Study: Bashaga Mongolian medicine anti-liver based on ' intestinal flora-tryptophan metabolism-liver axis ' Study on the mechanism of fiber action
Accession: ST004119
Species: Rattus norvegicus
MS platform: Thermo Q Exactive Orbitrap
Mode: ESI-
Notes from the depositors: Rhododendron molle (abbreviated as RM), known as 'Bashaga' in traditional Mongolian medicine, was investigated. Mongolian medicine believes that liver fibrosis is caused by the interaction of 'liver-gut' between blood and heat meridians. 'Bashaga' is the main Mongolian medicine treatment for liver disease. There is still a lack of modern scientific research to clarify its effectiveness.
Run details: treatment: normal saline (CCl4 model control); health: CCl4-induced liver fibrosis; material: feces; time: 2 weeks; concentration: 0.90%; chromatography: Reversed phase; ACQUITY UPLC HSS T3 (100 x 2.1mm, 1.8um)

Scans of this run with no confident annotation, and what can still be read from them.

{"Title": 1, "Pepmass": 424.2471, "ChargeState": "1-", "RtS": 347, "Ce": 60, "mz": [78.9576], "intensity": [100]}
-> Composition C19H39NO7P-; not identified further.

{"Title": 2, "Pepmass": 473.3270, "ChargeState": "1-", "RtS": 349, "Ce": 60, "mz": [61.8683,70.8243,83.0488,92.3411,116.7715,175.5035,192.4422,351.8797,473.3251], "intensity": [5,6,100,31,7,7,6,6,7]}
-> Ion formula probably C29H45O5-. A better scan would help confirm this.

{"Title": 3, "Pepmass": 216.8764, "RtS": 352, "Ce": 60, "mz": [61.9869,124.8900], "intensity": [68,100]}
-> Likely inorganic or metal-containing ion. A better scan would help confirm this.

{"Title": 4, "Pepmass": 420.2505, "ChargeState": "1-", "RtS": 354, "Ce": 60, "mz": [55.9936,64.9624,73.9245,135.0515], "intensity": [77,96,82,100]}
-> Ion formula probably C22H34N3O5-. A better scan would help confirm this. Much of the strong signal is not assigned to this ion.

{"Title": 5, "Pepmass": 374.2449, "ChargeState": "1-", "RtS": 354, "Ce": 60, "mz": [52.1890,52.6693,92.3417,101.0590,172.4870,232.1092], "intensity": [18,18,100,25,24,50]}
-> Ion formula probably C21H32N3O3-. This ion alone may not settle the call. Much of the strong signal is not assigned to this ion.

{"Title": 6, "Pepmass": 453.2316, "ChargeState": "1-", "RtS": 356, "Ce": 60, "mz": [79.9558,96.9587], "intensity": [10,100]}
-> Ion formula probably C24H37O6S-. A better scan would help confirm this.

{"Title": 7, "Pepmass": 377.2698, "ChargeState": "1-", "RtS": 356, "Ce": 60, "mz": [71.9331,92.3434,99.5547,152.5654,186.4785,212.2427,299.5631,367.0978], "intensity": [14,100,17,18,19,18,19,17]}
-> Ion formula probably C23H37O4-. Much of the strong signal is not assigned to this ion.

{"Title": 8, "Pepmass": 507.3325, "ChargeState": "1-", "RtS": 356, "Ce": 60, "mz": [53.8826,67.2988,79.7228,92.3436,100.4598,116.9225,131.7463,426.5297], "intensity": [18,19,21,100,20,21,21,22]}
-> Ion formula probably C29H47O7-. This ion alone may not settle the call. Much of the strong signal is not assigned to this ion.

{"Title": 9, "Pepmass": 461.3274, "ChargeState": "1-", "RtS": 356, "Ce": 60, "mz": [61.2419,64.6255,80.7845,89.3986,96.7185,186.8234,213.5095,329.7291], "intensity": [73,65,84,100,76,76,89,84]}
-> Ion formula probably C28H45O5-. A better scan would help confirm this. Much of the strong signal is not assigned to this ion.

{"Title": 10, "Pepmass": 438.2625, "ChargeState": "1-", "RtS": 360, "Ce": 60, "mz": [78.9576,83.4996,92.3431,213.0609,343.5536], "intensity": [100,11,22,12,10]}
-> Ion formula probably C20H41NO7P-. A better scan would help confirm this.

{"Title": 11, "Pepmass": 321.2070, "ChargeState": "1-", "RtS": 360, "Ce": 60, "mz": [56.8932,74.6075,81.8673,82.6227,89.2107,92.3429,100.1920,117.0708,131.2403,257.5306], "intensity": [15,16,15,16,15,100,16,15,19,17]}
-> Composition C19H29O4-; not identified further. Much of the strong signal is not assigned to this ion.

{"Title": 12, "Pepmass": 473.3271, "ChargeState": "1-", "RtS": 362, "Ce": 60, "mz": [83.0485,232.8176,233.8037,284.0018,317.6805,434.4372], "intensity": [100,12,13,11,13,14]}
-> Ion formula probably C29H45O5-. Much of the strong signal is not assigned to this ion.

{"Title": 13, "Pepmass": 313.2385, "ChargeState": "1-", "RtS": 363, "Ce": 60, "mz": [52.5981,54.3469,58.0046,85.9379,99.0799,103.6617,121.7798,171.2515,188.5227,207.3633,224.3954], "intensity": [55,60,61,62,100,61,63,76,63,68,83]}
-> Ion formula probably C18H33O4-. Much of the strong signal is not assigned to this ion.

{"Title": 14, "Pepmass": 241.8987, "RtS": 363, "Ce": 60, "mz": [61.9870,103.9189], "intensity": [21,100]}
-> Likely inorganic or metal-containing ion. A better scan would help confirm this.

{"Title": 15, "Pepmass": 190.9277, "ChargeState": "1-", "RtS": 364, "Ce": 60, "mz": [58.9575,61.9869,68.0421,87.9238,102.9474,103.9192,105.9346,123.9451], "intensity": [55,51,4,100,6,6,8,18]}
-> Likely inorganic or metal-containing ion.

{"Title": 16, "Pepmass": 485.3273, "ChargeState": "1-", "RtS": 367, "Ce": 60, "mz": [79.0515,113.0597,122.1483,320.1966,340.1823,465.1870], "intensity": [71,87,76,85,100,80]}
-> Ion formula probably C30H45O5-. Much of the strong signal is not assigned to this ion.

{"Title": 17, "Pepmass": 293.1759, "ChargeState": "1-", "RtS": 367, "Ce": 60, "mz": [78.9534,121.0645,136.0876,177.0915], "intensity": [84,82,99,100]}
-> Ion formula probably C17H25O4-. Much of the strong signal is not assigned to this ion.

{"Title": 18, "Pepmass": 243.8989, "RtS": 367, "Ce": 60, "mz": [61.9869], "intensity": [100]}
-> Likely inorganic or metal-containing ion. A better scan would help confirm this.

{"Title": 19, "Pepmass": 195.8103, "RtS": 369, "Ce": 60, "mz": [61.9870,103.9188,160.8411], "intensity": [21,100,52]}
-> Likely inorganic or metal-containing ion. A better scan would help confirm this.

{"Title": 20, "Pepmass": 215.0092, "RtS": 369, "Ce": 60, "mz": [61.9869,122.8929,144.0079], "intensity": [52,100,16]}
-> Likely inorganic or metal-containing ion. The spectrum may be mixed.

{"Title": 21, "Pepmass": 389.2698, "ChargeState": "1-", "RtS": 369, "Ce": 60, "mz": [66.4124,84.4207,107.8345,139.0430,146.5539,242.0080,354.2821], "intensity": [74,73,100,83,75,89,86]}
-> Ion formula probably C24H37O4-. Much of the strong signal is not assigned to this ion.

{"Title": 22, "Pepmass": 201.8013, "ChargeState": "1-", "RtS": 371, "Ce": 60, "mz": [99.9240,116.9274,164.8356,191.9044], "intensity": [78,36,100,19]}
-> Likely inorganic or metal-containing ion.

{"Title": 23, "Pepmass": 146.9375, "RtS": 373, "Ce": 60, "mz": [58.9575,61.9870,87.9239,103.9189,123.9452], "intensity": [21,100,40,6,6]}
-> Likely inorganic or metal-containing ion.

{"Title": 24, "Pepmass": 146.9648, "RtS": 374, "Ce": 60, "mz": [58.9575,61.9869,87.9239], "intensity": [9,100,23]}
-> Likely inorganic or metal-containing ion. The spectrum may be mixed.

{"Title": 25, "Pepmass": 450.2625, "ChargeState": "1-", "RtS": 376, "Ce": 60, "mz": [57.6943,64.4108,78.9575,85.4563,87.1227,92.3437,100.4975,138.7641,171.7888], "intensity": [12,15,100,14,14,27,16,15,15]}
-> Ion formula probably C21H41NO7P-. Much of the strong signal is not assigned to this ion.
